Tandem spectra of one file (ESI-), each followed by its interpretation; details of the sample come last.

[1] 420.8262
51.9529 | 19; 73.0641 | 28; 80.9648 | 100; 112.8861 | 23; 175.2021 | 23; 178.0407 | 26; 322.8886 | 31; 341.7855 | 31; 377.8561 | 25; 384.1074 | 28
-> Likely inorganic or metal-containing ion.

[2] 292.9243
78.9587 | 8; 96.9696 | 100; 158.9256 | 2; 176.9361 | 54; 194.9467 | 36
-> Likely inorganic or metal-containing ion.

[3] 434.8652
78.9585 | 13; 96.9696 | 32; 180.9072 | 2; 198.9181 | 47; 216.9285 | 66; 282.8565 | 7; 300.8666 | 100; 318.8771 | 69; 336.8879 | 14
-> Likely inorganic or metal-containing ion.

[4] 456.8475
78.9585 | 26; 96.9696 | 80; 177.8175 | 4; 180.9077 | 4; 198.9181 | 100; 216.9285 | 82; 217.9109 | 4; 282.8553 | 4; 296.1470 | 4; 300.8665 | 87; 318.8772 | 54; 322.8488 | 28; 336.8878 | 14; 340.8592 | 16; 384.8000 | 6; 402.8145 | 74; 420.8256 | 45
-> Likely inorganic or metal-containing ion.

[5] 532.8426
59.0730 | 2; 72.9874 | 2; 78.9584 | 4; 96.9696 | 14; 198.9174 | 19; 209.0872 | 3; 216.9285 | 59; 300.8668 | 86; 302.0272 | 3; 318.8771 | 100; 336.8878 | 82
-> Likely inorganic or metal-containing ion.

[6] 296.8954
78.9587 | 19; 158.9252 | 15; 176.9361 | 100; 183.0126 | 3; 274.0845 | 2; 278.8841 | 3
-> Likely inorganic or metal-containing ion.

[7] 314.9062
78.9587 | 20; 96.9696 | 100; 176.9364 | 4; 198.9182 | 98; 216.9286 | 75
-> Likely inorganic or metal-containing ion.

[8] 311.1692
76.0866 | 1; 93.9789 | 1; 177.9103 | 1; 183.0121 | 3 C8H7O3S-; 234.8699 | 1; 297.1833 | 1; 311.1691 | 100 C17H27O3S- precursor
-> Best ion formula, uncertain: C17H27O3S-.
Structure candidates for C17H28O3S [M-H]-, most likely first: C11-LAS, CCCCCCC(CCCC)c1ccc(S(=O)(=O)O)cc1 (0.16); 4-undecan-3-ylbenzenesulfonic acid, CCCCCCCCC(CC)c1ccc(S(=O)(=O)O)cc1 (0.05); none of these (0.79)

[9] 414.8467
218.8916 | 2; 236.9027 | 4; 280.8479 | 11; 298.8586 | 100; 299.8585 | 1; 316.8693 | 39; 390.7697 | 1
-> Likely inorganic or metal-containing ion.

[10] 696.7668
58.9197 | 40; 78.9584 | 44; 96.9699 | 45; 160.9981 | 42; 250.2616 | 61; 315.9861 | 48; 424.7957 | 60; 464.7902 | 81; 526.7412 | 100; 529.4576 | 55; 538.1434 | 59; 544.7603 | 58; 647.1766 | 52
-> Likely inorganic or metal-containing ion.

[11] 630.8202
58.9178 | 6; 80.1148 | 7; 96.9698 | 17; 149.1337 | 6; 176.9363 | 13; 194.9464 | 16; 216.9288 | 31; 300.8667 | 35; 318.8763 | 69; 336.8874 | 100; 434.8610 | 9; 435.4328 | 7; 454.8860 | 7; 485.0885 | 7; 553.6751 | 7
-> Likely inorganic or metal-containing ion.

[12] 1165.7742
96.9696 | 3; 152.9959 | 100 C3H6O5P-; 171.0065 | 4; 255.2331 | 48 C16H31O2-; 281.2487 | 40 C18H33O2-; 391.2261 | 14 C19H36O6P-; 409.2365 | 8 C19H38O7P-; 417.2408 | 5 C21H38O6P-; 435.2519 | 34 C21H40O7P-; 491.2783 | 3; 571.2449 | 3; 673.4838 | 20 C37H70O8P-; 699.4993 | 2; 729.5078 | 2; 747.5187 | 1; 809.4766 | 2; 1165.7743 | 36 C61H115O16P2- precursor
-> Ion C61H115O16P2-, likely [M-H]- of C61H116O16P2; structure open.
Structure candidates for C61H116O16P2 [M-H]-, most likely first: CCCCCCCCC=CCCCCCCCC(=O)OCC(O)COP(=O)(O)OCC(O)COP(=O)(O)OCC(COC(=O)CCCCCCCCCCCCCCC)OC(=O)CCCCCCCC=CCCCCCCCC (0.08); CCCCCCCCC=CCCCCCCCC(=O)OCC(O)COP(=O)(O)OCC(O)COP(=O)(O)OCC(COC(=O)CCCCCCCC=CCCCCCCCC)OC(=O)CCCCCCCCCCCCCCC (0.05); none of these (0.87)

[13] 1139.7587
78.9587 | 24 O3P-; 96.9700 | 6 H2O4P-; 142.8862 | 3; 152.9959 | 100 C3H6O5P-; 176.9349 | 5; 196.0340 | 4; 255.2325 | 48 C16H31O2-; 260.7826 | 4; 281.2493 | 21 C18H33O2-; 376.8846 | 4; 391.2231 | 12; 409.2371 | 34 C19H38O7P-; 480.0308 | 4; 644.5269 | 4; 649.1511 | 4; 673.4848 | 18; 741.2740 | 5; 1139.7637 | 34 C59H113O16P2- precursor
-> Best ion formula, uncertain: C59H113O16P2-.
Structure candidates for C59H114O16P2 [M-H]-, most likely first: CCCCCCCCC=CCCCCCCCC(=O)OC(COC(=O)CCCCCCCCCCCCCCC)COP(=O)(O)OCC(O)COP(=O)(O)OCC(O)COC(=O)CCCCCCCCCCCCCCC (0.15); CCCCCCCCC=CCCCCCCCC(=O)OCC(COP(=O)(O)OCC(O)COP(=O)(O)OCC(O)COC(=O)CCCCCCCCCCCCCCC)OC(=O)CCCCCCCCCCCCCCC (0.05); none of these (0.80)

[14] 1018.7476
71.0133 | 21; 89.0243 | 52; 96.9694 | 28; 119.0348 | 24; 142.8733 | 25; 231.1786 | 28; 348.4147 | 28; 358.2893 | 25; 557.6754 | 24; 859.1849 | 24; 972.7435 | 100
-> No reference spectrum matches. No confident formula.

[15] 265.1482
63.9938 | 1; 72.9424 | 1; 96.9601 | 31 HO4S-; 151.0338 | 1; 265.1479 | 100 C12H25O4S- precursor
-> Best ion formula, uncertain: C12H25O4S-.
Structure candidates for C12H26O4S [M-H]-, most likely first: Dodecyl sulfate, CCCCCCCCCCCCOS(=O)(=O)O (0.30); none of these (0.70)

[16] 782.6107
315.0921 | 4; 335.2954 | 100 C22H39O2-; 464.3137 | 5 C23H47NO6P-; 586.3083 | 4; 782.6156 | 14 C45H85NO7P- precursor
-> Likely the lipid PE O-40:3 (C45H86NO7P, [M-H]-).

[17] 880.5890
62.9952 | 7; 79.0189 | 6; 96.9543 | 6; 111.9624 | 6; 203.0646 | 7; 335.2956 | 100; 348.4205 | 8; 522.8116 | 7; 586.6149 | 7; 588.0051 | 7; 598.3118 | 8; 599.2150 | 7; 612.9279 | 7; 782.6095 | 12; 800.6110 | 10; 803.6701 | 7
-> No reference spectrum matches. No confident formula. Losses from the precursor: H3PO4 to 782.6095.

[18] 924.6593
78.9588 | 38 O3P-; 87.9278 | 2; 93.9213 | 2; 96.9696 | 100 H2O4P-; 223.0388 | 2; 278.8729 | 2; 392.8450 | 3; 510.5572 | 3; 531.5624 | 2
-> Best ion formula, uncertain: C48H95NO13P-.

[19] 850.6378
146.1076 | 7; 305.2486 | 100 C20H33O2-; 365.3418 | 64 C24H45O2-; 472.5467 | 6; 501.7758 | 8; 562.3799 | 7; 567.9059 | 7; 850.6298 | 9 C49H89NO8P- precursor
-> Likely the lipid PE 44:4 (C49H90NO8P, [M-H]-).

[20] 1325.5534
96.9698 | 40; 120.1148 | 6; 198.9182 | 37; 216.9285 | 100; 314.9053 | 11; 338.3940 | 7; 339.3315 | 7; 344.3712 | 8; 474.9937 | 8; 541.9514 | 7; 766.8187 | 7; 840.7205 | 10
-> Likely salt cluster ion: CH24NO44P10Na8K2-.

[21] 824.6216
65.9574 | 4; 66.8873 | 4; 67.0569 | 5; 96.0713 | 5; 175.2024 | 5; 300.0733 | 6; 305.2492 | 100 C20H33O2-; 314.9878 | 5; 339.3256 | 30; 569.5594 | 6; 691.3304 | 6; 814.3578 | 6
-> Likely the lipid PE 42:3 (C47H88NO8P, [M-H]-).

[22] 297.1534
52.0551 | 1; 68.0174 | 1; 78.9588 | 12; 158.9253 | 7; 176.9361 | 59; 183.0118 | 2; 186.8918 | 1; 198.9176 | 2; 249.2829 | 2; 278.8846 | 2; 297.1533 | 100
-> Likely inorganic or metal-containing ion.

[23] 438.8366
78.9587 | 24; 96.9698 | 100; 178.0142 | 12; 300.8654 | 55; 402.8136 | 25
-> Likely inorganic or metal-containing ion.

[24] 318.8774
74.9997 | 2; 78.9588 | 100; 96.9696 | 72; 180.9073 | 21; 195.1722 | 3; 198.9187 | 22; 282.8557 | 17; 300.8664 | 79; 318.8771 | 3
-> Likely inorganic or metal-containing ion.

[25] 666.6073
76.0232 | 9; 79.9517 | 9; 102.0558 | 8 C4H8NO2-; 127.0959 | 9; 213.7961 | 9; 364.3590 | 38 C24H46NO-; 620.5983 | 100 C40H78NO3- loss of CH2O2
-> Likely the lipid Cer 40:1;O2 (C40H79NO3, [M+HCOO]-).

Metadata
Organism: Homo sapiens
Acquired on: Thermo Q Exactive Orbitrap
Study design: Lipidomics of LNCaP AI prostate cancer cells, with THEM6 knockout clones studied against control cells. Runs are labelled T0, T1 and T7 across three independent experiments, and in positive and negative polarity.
Sample metadata: extract: butanol-methanol (1:1); method: negative polarity, reversed-phase C18; material: LNCaP AI cells; strain: LNCaP AI; chromatography: Reversed phase; Acquity CSH C18 (100 x 2.1mm, 1.7um)
Dataset: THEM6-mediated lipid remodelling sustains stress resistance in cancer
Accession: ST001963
